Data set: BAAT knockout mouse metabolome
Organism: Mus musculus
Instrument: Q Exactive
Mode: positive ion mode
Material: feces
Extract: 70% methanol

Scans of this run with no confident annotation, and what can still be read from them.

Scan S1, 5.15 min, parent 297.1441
55.0543 (5, C4H7+), 57.0700 (4, C4H9+), 67.0542 (7, C5H7+), 69.0698 (5, C5H9+), 80.0487 (4, C5H6N+), 81.0697 (8, C6H9+), 84.0807 (50, C5H10N+), 85.0644 (4, C5H9O+), 86.0961 (9, C5H12N+), 95.0852 (11, C7H11+), 105.0701 (5, C8H9+), 110.0963 (5, C7H12N+), 126.0549 (29, C6H8NO2+), 126.0916 (5, C7H12NO+), 130.0860 (13, C6H12NO2+), 138.8192 (4), 279.2309 (6), 297.1443 (100, C14H21N2O5+ precursor)
What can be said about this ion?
C14H21N2O5+; most likely C14H20N2O5 as [M+H]+. No structure assigned.
Candidates, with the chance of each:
  CC(=O)NC(CCCCn1ccc(=O)c(O)c1C)C(=O)O as [M+H]+ (in silico): 7%
  CC(=O)NC(CCCCn1cc(O)c(=O)cc1C)C(=O)O as [M+H]+ (in silico): 6%
  CC(=O)NC(CCCC[n+]1cc(O)cc(CO)c1)C(=O)O as [M]+: 5%
  something else: 82%

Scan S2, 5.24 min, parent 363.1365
55.0544 (3), 79.0540 (4), 81.0696 (6, C6H9+), 83.0491 (3), 84.0436 (3), 95.0852 (4, C7H11+), 101.0212 (3), 206.0631 (49, C11H12NOS+), 234.0941 (100, C13H16NOS+), 363.1359 (33, C18H23N2O4S+ precursor)
Best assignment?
Tentative composition C18H23N2O4S+.

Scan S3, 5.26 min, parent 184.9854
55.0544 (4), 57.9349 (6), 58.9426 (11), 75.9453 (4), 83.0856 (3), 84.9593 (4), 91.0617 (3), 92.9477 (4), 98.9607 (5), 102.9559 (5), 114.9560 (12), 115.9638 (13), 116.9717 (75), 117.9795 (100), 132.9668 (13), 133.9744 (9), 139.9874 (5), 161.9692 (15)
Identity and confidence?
Reads as inorganic or metal-containing ion.

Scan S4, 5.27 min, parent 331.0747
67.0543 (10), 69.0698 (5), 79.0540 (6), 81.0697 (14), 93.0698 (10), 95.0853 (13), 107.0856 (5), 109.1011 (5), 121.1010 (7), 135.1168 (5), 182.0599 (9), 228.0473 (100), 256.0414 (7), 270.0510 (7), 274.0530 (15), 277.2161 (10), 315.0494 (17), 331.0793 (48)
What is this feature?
Low-mass fragments fit 121.1010 C9H13+, 109.1011 C8H13+, 95.0853 C7H11+, 93.0698 C7H9+, 81.0697 C6H9+, 79.0540 C6H7+, 69.0698 C5H9+, 67.0543 C5H7+. Tentative formulas, best first: C16H15N2O4S+ (81% of fragment height). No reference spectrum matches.

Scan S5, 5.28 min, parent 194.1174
58.0652 (29, C3H8N+), 101.0493 (5), 107.0489 (22, C7H7O+ (C4H9NO lost)), 109.9042 (5), 116.9506 (4), 135.0438 (98, C8H7O2+ (C3H9N lost)), 194.1170 (100, C11H16NO2+ precursor)
Identity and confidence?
[M]+ of C11H16NO2; best candidate, uncertain: (4-carboxyphenyl)methyl-trimethylazanium, C[N+](C)(C)Cc1ccc(C(=O)O)cc1.
Candidates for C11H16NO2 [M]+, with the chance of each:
  (4-carboxyphenyl)methyl-trimethylazanium, C[N+](C)(C)Cc1ccc(C(=O)O)cc1: 57%
  (3-carboxyphenyl)methyl-trimethylazanium, C[N+](C)(C)Cc1cccc(C(=O)O)c1: 6%
  something else: 37%

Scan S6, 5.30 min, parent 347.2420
55.0544 (19, C4H7+), 67.0542 (33, C5H7+), 69.0698 (19, C5H9+), 79.0540 (25, C6H7+), 81.0697 (46, C6H9+), 83.0854 (10, C6H11+), 93.0698 (22, C7H9+), 95.0854 (28, C7H11+), 107.0854 (16, C8H11+), 109.1008 (19, C8H13+), 119.0856 (11, C9H11+), 121.1010 (21, C9H13+), 133.1013 (13, C10H13+), 147.1166 (11, C11H15+), 257.1902 (11, C18H25O+ (H10O5 lost)), 275.2000 (62, C18H27O2+ (H8O4 lost)), 293.2106 (100, C18H29O3+ (3 H2O lost)), 311.2211 (17, C18H31O4+ (2 H2O lost))
Annotation?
C18H35O6+; most likely C18H34O6 as [M+H]+. No structure assigned.
Candidates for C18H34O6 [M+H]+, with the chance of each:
  Phloionic acid, O=C(O)CCCCCCCC(O)C(O)CCCCCCCC(=O)O: 30%
  something else: 70%

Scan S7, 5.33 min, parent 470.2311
84.0442 (29, C4H6NO+), 84.0806 (44, C5H10N+), 116.0163 (9, C4H6NOS+), 130.0497 (33, C5H8NO3+), 146.0962 (12, C10H12N+), 162.0215 (31, C5H8NO3S+), 204.1745 (14, C14H22N+), 234.1304 (30, C14H20NS+), 236.1462 (100, C14H22NS+), 299.1781 (16, C15H27N2O2S+), 339.1727 (40, C17H27N2O3S+), 341.1885 (64, C17H29N2O3S+), 365.1878 (34, C19H29N2O3S+), 392.1998 (9, C20H30N3O3S+ (C2H6O3 lost)), 393.1826 (17, C20H29N2O4S+ (C2H7NO2 lost)), 410.2086 (11, C20H32N3O4S+ (C2H4O2 lost)), 452.2190 (28, C22H34N3O5S+ (H2O lost)), 470.2308 (36, C22H36N3O6S+ precursor)
What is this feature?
Tentative composition C22H36N3O6S+.

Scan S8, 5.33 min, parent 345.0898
55.0544 (3), 67.0542 (3), 69.0697 (3), 79.0541 (2), 81.0697 (3), 82.0649 (12, C5H8N+), 91.0542 (3), 93.0698 (3), 159.0263 (2), 166.0648 (2), 182.0598 (12, C12H8NO+), 194.0596 (6, C13H8NO+), 228.0472 (100, C13H10NOS+), 256.0427 (5, C14H10NO2S+ (C3H7NO2 lost)), 274.0526 (13, C14H12NO3S+ (C3H5NO lost)), 308.2580 (9), 309.2603 (4), 345.0898 (20, C17H17N2O4S+ precursor)
What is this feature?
C17H17N2O4S+; most likely C17H16N2O4S as [M+H]+. No structure assigned.

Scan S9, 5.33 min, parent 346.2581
55.0544 (13, C4H7+), 67.0542 (50, C5H7+), 69.0697 (15, C5H9+), 79.0540 (17, C6H7+), 81.0697 (34, C6H9+), 93.0695 (15, C7H9+), 95.0853 (14, C7H11+), 105.0697 (20, C8H9+), 107.0854 (20, C8H11+), 109.1010 (38, C8H13+), 119.0852 (18, C9H11+), 133.1014 (12, C10H13+), 173.1167 (67, C9H17O3+), 189.1117 (14, C9H17O4+), 195.1375 (13), 228.0468 (31), 229.0505 (100), 275.1995 (41, C18H27O2+ (H9NO3 lost))
What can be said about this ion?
C18H36NO5+; most likely C18H32O5 as [M+NH4]+. No structure assigned.

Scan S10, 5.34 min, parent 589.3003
211.1227 (8, C14H15N2+), 253.1312 (5), 297.1234 (4, C17H17N2O3+), 299.1383 (13, C17H19N2O3+), 301.1524 (5), 318.1597 (8, C20H20N3O+), 332.1749 (7, C21H22N3O+), 333.1830 (45, C21H23N3O+•), 346.1905 (100, C22H24N3O+), 348.2053 (28, C22H26N3O+), 392.1943 (15, C20H28N2O6+•), 405.2033 (8), 406.2122 (24, C24H28N3O3+), 421.2346 (5), 464.2173 (77, C26H30N3O5+), 465.2234 (37), 466.2318 (5, C26H32N3O5+), 589.2999 (79, C33H41N4O6+ precursor)
Which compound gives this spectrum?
C33H41N4O6+; most likely C33H40N4O6 as [M+H]+. No structure assigned.
Candidates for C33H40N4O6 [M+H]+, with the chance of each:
  CC=C1C(=CC2=NC(=Cc3[nH]c(CC4NC(=O)C(CC)=C4C)c(C)c3CCC(=O)O)C(CCC(=O)O)=C2C)NC(=O)C1C (in silico): 10%
  something else: 90%

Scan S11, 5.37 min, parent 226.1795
55.0544 (28, C4H7+), 57.0701 (11, C4H9+), 67.0542 (12, C5H7+), 69.0698 (21, C5H9+), 79.0540 (9, C6H7+), 81.0697 (24, C6H9+), 83.0853 (28, C6H11+), 93.0697 (12, C7H9+), 95.0853 (21, C7H11+), 97.1010 (12, C7H13+), 107.0854 (17, C8H11+), 116.9717 (23), 117.9795 (28), 121.1009 (10, C9H13+), 161.9692 (16), 163.1479 (19, C12H19+ (CH5NO2 lost)), 180.1743 (41, C12H22N+ (CH2O2 lost)), 226.1796 (100, C13H24NO2+ precursor)
Identity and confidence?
Tentative composition C13H24NO2+.
Candidates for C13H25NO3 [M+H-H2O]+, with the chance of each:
  13-amino-13-oxotridecanoic acid, NC(=O)CCCCCCCCCCCC(=O)O (in silico): 11%
  something else: 89%

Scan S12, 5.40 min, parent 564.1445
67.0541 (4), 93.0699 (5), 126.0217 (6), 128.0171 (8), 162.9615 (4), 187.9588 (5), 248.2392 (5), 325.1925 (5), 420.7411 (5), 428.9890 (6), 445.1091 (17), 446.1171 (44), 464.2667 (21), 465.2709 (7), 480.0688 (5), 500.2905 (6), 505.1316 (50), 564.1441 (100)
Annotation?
Low-mass fragments fit 93.0699 C7H9+, 67.0541 C5H7+. No formula scored well. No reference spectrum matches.

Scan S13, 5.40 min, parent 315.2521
55.0543 (29, C4H7+), 67.0542 (46, C5H7+), 69.0699 (65, C5H9+), 79.0540 (29, C6H7+), 81.0697 (100, C6H9+), 93.0696 (35, C7H9+), 95.0854 (63, C7H11+), 97.0648 (15, C6H9O+), 97.1010 (20, C7H13+), 107.0851 (21, C8H11+), 109.1012 (35, C8H13+), 121.1010 (63, C9H13+), 123.1166 (16, C9H15+), 139.1116 (67, C9H15O+), 203.1277 (87, C10H19O4+), 243.1128 (25), 259.1900 (41, C14H27O4+ (C4H8 lost)), 279.2315 (69, C18H31O2+ (2 H2O lost))
Best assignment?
Tentatively the lipid FA 18:1;O2 (C18H34O4, [M+H]+).

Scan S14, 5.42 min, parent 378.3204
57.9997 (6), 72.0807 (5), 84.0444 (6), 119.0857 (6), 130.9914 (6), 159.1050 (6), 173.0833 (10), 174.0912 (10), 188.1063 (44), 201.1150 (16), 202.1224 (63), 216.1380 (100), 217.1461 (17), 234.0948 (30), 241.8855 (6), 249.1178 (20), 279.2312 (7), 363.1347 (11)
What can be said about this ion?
Tentative composition C20H44NO5+. This scan alone may not settle the call. Some main peaks are unassigned, so the spectrum may be mixed.

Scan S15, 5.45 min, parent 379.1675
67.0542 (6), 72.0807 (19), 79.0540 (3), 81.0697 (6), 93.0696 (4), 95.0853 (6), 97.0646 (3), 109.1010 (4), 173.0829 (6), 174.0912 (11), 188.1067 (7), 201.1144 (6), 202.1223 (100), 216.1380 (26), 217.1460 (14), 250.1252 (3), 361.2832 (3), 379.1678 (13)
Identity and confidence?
Tentative formulas, best first: C19H27N2O4S+ (94% of fragment height). If right, neutral C19H26N2O4S, [M+H]+. Assuming C19H27N2O4S+: assigned ions: 216.1380 C14H18NO+, 202.1223 C13H16NO+, 188.1067 C12H14NO+, 174.0912 C11H12NO+, 95.0853 C7H11+, 81.0697 C6H9+, 72.0807 C4H10N+, 67.0542 C5H7+. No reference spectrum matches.
